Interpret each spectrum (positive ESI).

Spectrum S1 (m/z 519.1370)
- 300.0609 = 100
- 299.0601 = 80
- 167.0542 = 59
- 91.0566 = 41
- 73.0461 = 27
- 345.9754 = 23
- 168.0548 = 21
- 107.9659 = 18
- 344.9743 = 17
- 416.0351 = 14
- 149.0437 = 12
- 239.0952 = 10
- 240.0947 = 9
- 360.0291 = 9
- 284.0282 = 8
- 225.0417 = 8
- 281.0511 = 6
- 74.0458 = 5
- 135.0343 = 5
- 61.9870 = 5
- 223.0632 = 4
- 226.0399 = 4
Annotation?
Likely siloxane background ion. Confidence 0.95. Eluted at 328 s.

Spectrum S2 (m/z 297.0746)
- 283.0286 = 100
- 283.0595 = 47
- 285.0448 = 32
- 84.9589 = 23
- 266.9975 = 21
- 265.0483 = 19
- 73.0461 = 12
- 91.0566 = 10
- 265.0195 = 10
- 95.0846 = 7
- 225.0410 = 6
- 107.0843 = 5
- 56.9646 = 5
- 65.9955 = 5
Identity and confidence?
Precursor loses CH4O to 265.0483. By mass alone: 95.0846 C7H11+. No formula scored well. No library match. Eluted at 327 s.

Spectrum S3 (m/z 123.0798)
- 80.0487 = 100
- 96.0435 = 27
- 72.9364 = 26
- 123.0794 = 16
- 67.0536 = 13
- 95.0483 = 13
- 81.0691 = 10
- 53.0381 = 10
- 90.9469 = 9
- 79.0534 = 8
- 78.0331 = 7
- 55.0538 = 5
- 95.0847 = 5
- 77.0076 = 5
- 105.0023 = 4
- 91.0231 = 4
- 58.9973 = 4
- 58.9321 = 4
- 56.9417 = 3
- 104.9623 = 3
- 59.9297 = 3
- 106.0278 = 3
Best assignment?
Precursor loses C2H4 to 95.0483, C2H2O to 81.0691. Best ion formula, uncertain: C8H11O+. Another ion of the same compound would help confirm this. Eluted at 327 s.

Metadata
Species: Homo sapiens
Acquired on: Orbitrap Fusion Lumos
Preparation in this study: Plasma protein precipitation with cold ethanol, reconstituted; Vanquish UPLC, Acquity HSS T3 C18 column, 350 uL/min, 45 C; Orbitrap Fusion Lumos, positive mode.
Sample metadata: method: C18 HSS T3, positive mode; extract: cold ethanol protein precipitation; material: plasma (NIST SRM 1950)
Dataset: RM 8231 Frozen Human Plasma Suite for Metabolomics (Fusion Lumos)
